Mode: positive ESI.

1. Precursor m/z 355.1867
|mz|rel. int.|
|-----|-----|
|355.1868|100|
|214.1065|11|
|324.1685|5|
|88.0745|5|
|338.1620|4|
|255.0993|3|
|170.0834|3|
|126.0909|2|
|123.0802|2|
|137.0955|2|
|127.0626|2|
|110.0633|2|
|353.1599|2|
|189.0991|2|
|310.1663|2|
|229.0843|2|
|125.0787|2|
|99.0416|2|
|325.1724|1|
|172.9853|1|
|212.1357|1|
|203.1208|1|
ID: Small ions: 137.0955 C9H13O+, 126.0909 C7H12NO+, 88.0745 C4H10NO+. Formula: undetermined. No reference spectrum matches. Retention time: 199 s.

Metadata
Organism listed for the study: Homo sapiens
Instrument: maXis
Preparation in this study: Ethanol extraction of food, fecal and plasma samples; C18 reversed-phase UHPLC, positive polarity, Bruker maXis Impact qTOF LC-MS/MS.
Extract: ethanol
Method: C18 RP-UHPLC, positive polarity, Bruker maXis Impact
Title: CIAO C18-LC-MS/MS Positive Polarity
